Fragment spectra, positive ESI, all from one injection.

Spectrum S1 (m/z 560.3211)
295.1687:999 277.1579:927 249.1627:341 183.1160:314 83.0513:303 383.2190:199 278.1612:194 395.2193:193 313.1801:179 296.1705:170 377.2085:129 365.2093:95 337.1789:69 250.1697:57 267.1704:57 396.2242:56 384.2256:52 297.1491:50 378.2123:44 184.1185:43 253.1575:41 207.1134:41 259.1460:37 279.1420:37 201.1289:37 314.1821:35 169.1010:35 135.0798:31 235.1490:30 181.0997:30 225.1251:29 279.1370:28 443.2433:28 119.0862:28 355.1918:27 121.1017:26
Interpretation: C31H46NO8+; most likely C31H42O8 as [M+NH4]+. No structure assigned. Estimated probability 0.81. It comes off at 4.1 min.
Structure candidates for C31H42O8 [M+NH4]+, most likely first: CC=C(C)C(=O)OCC1(C)C2C3C=C(COC(C)=O)CC4C(=O)C(C)=CC4C3(O)C(C)CC21OC(=O)C(C)C (in silico), p=0.06; CC=C(C)C(=O)OC12CC(C)C3(O)C4C=C(C)C(=O)C4CC(COC(C)=O)=CC3C1C2(C)COC(=O)C(C)C (in silico), p=0.04; something else, p=0.90
Peak formulas, by exact mass: 395.2193 C25H31O4+; 383.2190 C24H31O4+; 365.2093 C24H29O3+; 337.1789 C22H25O3+; 313.1801 C20H25O3+; 297.1491 C19H21O3+; 295.1687 C20H23O2+; 277.1579 C20H21O+; 253.1575 C18H21O+; 249.1627 C19H21+; 183.1160 C14H15+

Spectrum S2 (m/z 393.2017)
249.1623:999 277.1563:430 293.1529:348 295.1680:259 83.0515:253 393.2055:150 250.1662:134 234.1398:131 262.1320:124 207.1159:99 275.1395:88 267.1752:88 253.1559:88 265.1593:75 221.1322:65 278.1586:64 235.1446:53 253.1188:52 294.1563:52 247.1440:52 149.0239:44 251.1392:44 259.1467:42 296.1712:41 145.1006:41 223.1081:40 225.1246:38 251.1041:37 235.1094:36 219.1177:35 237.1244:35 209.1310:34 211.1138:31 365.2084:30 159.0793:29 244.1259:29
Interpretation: Candidate ion formulas, none certain: C20H29N2O6+ 0.12. It comes off at 4.0 min.

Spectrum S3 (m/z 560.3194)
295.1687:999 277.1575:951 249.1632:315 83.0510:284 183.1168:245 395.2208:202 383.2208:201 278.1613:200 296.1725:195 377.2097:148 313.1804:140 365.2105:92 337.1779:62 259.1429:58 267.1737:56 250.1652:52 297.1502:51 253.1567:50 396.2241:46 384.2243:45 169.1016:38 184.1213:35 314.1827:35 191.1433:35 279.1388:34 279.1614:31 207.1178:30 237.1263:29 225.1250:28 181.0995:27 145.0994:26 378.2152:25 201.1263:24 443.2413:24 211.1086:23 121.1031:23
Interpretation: C31H46NO8+; most likely C31H42O8 as [M+NH4]+. No structure assigned. Estimated probability 0.81. It comes off at 4.1 min.
Structure candidates for C31H42O8 [M+NH4]+, most likely first: CC=C(C)C(=O)OCC1(C)C2C3C=C(COC(C)=O)CC4C(=O)C(C)=CC4C3(O)C(C)CC21OC(=O)C(C)C (in silico), p=0.06; CC=C(C)C(=O)OC12CC(C)C3(O)C4C=C(C)C(=O)C4CC(COC(C)=O)=CC3C1C2(C)COC(=O)C(C)C (in silico), p=0.04; something else, p=0.90
Peak formulas, by exact mass: 395.2208 C25H31O4+; 383.2208 C24H31O4+; 365.2105 C24H29O3+; 337.1779 C22H25O3+; 313.1804 C20H25O3+; 295.1687 C20H23O2+; 277.1575 C20H21O+; 267.1737 C19H23O+; 253.1567 C18H21O+; 249.1632 C19H21+; 183.1168 C14H15+

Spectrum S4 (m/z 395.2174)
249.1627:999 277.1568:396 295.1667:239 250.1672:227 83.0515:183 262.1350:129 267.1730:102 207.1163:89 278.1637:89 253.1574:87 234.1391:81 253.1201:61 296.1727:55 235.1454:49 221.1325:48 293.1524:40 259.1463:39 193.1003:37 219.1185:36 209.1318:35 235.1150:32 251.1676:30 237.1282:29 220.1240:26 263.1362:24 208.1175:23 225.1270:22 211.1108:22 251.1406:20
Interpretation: Candidate ion formulas, none certain: C20H31N2O6+ 0.09. It comes off at 4.1 min.

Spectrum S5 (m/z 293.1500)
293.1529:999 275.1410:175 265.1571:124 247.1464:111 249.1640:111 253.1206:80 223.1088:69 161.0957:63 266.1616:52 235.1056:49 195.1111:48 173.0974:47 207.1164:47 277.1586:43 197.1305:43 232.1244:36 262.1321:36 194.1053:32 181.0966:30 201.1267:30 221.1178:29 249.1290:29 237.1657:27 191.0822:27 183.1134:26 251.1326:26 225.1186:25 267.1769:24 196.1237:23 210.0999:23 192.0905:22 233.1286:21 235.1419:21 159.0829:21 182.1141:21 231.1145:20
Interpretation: Ion formula probably C20H21O2+. May be an in-source fragment. Estimated probability 0.66. It comes off at 4.0 min.
Peak formulas, by exact mass: 293.1529 C20H21O2+ precursor; 275.1410 C20H19O+ (loss of H2O); 265.1571 C19H21O+ (loss of CO); 253.1206 C17H17O2+ (loss of C3H4); 249.1640 C19H21+ (loss of CO2); 249.1290 C18H17O+ (loss of C2H4O); 247.1464 C19H19+ (loss of CH2O2); 237.1657 C18H21+ (loss of C2O2); 231.1145 C18H15+ (loss of C2H6O2); 223.1088 C16H15O+ (loss of C4H6O); 207.1164 C16H15+ (loss of C4H6O2); 201.1267 C14H17O+ (loss of C6H4O); 197.1305 C15H17+ (loss of C5H4O2); 173.0974 C12H13O+; 161.0957 C11H13O+

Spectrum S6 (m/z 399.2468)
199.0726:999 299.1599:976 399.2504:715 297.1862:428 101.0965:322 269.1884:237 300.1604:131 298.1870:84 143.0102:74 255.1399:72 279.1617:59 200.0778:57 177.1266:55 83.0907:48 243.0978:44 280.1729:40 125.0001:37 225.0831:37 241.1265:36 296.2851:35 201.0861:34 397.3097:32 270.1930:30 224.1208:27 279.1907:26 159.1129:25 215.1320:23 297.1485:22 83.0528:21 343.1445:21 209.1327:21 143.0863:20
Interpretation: Likely Tri(butoxyethyl)phosphate, CCCCOCCOP(=O)(OCCOCCCC)OCCOCCCC or a close isomer (C18H39O7P, [M+H]+). Class: Organic phosphoric acids and derivatives. Estimated probability 0.90. It comes off at 3.9 min.
Structure candidates for C18H39O7P [M+H]+, most likely first: Tri(butoxyethyl)phosphate, CCCCOCCOP(=O)(OCCOCCCC)OCCOCCCC, p=0.45; something else, p=0.55
Peak formulas, by exact mass: 399.2504 C18H40O7P+ precursor; 299.1599 C12H28O6P+; 269.1884 C12H30O4P+; 243.0978 C8H20O6P+; 177.1266 C12H17O+; 143.0102 C2H8O5P+; 101.0965 C6H13O+

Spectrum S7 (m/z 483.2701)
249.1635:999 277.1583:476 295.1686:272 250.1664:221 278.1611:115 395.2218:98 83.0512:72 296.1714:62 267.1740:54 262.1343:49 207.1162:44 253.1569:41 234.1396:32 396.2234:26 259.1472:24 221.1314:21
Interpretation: Candidate ion formulas, none certain: C22H44O9P+ 0.24. It comes off at 4.0 min.

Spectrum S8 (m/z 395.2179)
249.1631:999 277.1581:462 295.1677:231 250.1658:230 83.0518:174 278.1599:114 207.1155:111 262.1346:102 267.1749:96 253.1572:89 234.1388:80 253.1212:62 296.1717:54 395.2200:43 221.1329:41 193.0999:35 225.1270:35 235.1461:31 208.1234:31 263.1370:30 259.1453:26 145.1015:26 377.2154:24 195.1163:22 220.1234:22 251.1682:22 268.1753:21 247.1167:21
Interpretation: Unassigned. It comes off at 4.1 min.

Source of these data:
Source given for the study: eudicotyledons
Acquired on: Maxis II q-TOF
Preparation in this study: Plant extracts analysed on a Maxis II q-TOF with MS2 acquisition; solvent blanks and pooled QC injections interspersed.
Project: Various plant parts
Tags: Euphorbia, LC-MS
